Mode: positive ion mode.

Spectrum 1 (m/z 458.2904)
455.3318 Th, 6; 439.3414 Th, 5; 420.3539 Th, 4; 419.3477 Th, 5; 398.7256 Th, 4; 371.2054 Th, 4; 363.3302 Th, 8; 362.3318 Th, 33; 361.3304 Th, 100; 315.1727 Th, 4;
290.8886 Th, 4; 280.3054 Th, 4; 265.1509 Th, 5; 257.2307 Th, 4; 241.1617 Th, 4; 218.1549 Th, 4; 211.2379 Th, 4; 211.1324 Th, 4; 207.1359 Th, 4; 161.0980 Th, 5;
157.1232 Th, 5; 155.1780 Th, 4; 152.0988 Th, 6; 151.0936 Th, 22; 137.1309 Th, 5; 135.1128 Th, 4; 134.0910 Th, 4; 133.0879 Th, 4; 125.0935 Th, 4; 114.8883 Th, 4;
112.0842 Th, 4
Best ion formula, uncertain: C25H41NNaO5+. Another ion of the same compound would help confirm this. Some main peaks are unassigned, so the spectrum may be mixed. Observed at 8.0 min.

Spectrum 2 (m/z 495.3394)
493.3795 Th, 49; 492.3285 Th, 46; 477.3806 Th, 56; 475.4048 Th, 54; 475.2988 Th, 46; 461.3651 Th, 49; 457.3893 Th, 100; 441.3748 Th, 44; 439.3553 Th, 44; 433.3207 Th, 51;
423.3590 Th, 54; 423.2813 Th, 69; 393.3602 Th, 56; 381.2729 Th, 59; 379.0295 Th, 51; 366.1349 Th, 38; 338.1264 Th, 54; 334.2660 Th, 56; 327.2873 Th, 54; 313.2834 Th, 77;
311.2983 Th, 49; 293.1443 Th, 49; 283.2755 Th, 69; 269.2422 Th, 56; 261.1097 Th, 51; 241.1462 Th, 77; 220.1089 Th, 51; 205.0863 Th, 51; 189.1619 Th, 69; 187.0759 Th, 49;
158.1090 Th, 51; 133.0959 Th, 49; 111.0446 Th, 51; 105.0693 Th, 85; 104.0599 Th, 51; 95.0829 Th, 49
Best ion formula, uncertain: C30H48NaO4+. Another ion of the same compound would help confirm this. Observed at 7.9 min.

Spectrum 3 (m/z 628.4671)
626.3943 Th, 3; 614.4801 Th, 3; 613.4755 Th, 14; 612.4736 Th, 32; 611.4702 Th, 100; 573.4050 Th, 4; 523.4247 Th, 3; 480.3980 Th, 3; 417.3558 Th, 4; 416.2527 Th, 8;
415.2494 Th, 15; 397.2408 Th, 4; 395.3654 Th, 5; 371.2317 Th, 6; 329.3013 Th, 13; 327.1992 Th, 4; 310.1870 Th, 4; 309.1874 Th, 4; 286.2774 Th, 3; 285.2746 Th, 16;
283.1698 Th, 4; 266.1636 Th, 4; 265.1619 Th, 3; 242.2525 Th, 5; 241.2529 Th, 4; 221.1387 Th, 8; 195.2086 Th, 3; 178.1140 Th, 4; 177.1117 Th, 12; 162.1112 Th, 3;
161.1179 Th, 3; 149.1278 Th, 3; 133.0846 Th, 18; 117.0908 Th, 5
Best ion formula, uncertain: C34H66N3O5S+. Observed at 7.3 min.
Assigned peaks: 117.0908 = C6H13O2+ | 266.1636 = C17H20N3+ | 285.2746 = C18H37O2+ | 309.1874 = C18H29O2S+ | 327.1992 = C18H31O3S+ | 329.3013 = C20H41O3+ | 371.2317 = C19H35N2O3S+ | 415.2494 = C22H39O5S+ | 416.2527 = C20H38N3O4S+
Ranked candidates for C34H65N3O5S [M+H]+: Squalamine, CC(C)C(CCC(C)C1CCC2C3C(O)CC4CC(NCCCNCCCCN)CCC4(C)C3CCC12C)OS(=O)(=O)O: 0.36 | something else: 0.64

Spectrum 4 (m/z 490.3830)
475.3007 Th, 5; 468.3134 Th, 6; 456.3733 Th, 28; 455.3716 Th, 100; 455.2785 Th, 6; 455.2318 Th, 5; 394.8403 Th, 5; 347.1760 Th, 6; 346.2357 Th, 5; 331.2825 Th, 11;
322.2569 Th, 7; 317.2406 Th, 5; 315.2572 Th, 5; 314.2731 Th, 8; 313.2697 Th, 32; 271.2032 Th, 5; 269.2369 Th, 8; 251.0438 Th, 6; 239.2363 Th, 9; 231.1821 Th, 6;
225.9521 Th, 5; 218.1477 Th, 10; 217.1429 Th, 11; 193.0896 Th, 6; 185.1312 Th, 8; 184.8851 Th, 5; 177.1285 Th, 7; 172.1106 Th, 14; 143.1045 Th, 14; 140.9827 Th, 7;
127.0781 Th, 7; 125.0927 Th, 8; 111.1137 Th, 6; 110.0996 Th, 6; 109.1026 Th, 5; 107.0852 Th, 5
Best ion formula, uncertain: C30H52NO4+. Another ion of the same compound would help confirm this. Observed at 7.9 min.
Assigned peaks: 107.0852 = C8H11+ | 143.1045 = C8H15O2+ | 172.1106 = C12H14N+ | 177.1285 = C12H17O+ | 185.1312 = C14H17+ | 217.1429 = C11H21O4+ | 239.2363 = C16H31O+ | 271.2032 = C19H27O+ | 313.2697 = C19H37O3+ | 331.2825 = C19H39O4+ | 346.2357 = C21H32NO3+

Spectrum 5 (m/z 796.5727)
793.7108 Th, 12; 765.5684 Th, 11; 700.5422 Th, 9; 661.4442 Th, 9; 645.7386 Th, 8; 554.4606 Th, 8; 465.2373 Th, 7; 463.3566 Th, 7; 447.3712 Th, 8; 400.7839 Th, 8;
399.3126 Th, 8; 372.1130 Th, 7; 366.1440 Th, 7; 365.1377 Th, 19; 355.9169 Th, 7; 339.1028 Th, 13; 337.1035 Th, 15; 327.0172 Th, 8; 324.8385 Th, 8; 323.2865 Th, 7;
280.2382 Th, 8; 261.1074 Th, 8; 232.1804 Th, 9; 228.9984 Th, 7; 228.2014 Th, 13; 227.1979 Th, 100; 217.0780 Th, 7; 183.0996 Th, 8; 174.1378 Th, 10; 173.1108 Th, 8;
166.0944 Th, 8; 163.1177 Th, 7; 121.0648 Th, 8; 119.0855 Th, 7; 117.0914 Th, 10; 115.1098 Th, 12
Best ion formula, uncertain: C48H78NO8+. Observed at 9.2 min.
Assigned peaks: 115.1098 = C7H15O+ | 117.0914 = C6H13O2+ | 119.0855 = C9H11+ | 121.0648 = C8H9O+ | 183.0996 = C10H15O3+ | 227.1979 = C14H27O2+ | 228.9984 = C8H5O8+ | 337.1035 = C20H17O5+ | 365.1377 = C22H21O5+ | 700.5422 = C43H74NO6+

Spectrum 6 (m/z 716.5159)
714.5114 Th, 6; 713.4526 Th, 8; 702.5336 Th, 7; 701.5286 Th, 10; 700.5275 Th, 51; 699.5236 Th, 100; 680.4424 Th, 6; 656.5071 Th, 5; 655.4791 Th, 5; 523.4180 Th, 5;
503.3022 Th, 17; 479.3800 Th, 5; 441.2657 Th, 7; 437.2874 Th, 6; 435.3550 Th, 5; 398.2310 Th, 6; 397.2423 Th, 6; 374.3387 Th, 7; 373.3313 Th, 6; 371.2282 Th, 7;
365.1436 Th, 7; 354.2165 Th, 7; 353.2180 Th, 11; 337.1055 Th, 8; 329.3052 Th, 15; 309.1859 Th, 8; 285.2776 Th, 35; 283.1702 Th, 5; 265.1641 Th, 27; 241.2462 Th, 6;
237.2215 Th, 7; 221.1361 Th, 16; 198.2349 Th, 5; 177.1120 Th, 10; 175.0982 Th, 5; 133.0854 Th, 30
Best ion formula, uncertain: C35H74NO13+. Observed at 7.2 min.
Assigned peaks: 133.0854 = C6H13O3+ | 177.1120 = C8H17O4+ | 221.1361 = C10H21O5+ | 237.2215 = C16H29O+ | 265.1641 = C12H25O6+ | 285.2776 = C18H37O2+ | 329.3052 = C20H41O3+ | 365.1436 = C15H25O10+ | 373.3313 = C22H45O4+ | 374.3387 = C25H44NO+ | 397.2423 = C18H37O9+ | 441.2657 = C20H41O10+ | 503.3022 = C22H47O12+ | 523.4180 = C28H59O8+
Ranked candidates for C35H70O13 [M+NH4]+: CCCCCCCCCCCCCCOCCOCCOCCOCCOCCOCCOCCOCCOCCOCCOC(=O)O (in silico): 0.14 | something else: 0.86

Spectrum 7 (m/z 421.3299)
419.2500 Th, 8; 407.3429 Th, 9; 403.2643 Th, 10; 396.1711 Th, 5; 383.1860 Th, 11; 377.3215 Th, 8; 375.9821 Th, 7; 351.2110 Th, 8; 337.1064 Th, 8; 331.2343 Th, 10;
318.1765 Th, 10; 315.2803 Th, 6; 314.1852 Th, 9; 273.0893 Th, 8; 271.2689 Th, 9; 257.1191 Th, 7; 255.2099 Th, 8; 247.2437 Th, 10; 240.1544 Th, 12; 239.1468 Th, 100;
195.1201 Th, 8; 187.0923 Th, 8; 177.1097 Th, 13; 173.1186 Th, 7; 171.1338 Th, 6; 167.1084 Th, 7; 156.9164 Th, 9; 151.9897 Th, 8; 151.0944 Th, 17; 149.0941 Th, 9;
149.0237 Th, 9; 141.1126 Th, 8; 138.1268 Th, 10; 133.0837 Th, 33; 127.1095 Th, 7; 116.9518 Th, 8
Best ion formula, uncertain: C26H45O4+. A better scan would help confirm this. Some main peaks are unassigned, so the spectrum may be mixed. Observed at 6.9 min.

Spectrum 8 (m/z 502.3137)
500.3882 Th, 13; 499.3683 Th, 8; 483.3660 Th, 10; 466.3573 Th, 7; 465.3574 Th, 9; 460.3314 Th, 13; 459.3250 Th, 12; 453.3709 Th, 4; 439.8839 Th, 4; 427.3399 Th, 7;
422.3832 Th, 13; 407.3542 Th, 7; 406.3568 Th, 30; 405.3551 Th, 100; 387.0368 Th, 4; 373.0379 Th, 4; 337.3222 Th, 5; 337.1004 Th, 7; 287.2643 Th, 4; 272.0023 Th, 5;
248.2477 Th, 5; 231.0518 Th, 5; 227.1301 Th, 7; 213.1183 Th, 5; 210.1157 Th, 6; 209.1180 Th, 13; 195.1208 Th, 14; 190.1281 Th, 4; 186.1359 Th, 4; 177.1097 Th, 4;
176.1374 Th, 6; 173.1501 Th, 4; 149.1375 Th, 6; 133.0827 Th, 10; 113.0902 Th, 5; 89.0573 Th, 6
The ion is C27H45NNaO6+. Another ion of the same compound would help confirm this. Some main peaks are unassigned, so the spectrum may be mixed. Observed at 8.1 min.

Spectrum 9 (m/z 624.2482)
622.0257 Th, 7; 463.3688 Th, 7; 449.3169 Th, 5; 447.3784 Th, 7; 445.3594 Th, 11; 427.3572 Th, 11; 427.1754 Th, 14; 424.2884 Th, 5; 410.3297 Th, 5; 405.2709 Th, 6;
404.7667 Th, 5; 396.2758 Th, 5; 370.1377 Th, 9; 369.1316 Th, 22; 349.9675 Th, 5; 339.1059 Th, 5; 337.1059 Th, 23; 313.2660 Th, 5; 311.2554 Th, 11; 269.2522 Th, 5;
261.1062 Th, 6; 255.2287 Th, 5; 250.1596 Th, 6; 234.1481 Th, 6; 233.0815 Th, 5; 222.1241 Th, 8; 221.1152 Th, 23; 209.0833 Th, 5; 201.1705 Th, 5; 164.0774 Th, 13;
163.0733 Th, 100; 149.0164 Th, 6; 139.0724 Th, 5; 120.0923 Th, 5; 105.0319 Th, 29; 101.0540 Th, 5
Best ion formula, uncertain: C26H42NO16+. A better scan would help confirm this. Observed at 6.9 min.
Assigned peaks: 105.0319 = C7H5O+ | 163.0733 = C10H11O2+ | 221.1152 = C13H17O3+ | 233.0815 = C13H13O4+ | 234.1481 = C14H20NO2+ | 250.1596 = C18H20N+ | 255.2287 = C16H31O2+ | 311.2554 = C19H35O3+ | 337.1059 = C20H17O5+ | 339.1059 = C16H19O8+ | 396.2758 = C22H38NO5+

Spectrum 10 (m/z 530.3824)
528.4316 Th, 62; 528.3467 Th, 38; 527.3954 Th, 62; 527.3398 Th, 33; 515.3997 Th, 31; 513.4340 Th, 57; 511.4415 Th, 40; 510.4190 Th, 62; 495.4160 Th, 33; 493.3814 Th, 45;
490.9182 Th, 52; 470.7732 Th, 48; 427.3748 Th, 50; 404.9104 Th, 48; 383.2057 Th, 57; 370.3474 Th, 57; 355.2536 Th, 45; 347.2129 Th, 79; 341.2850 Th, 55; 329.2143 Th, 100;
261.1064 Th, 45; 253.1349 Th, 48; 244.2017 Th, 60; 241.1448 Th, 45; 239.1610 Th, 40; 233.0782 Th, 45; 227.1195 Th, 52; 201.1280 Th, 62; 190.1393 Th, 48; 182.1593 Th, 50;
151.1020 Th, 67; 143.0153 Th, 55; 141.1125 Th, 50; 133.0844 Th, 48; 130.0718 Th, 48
Best ion formula, uncertain: C32H52NO5+. Observed at 8.0 min.

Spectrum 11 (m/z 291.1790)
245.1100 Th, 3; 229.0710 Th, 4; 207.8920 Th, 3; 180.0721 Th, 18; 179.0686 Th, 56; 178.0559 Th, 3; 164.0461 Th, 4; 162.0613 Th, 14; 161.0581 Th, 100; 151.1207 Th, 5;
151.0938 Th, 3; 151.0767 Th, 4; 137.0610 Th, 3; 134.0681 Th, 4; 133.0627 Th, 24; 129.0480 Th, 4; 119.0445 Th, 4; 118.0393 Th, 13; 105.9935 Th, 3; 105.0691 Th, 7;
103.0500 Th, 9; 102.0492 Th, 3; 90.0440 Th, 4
Best ion formula, uncertain: C15H23N4O2+. Observed at 7.2 min.
Assigned peaks: 103.0500 = C3H7N2O2+ | 105.0691 = C8H9+ | 118.0393 = C6H4N3+ | 151.1207 = C9H15N2+ | 161.0581 = C10H9O2+
Ranked candidates for C15H22N4O2 [M+H]+: COc1ccc(C=CC(=O)NCCCCNC(=N)N)cc1 (in silico): 0.16 | something else: 0.84

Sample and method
Organism or sample type: Homo sapiens
MS platform: maXis
This injection: material: skin swab
Title: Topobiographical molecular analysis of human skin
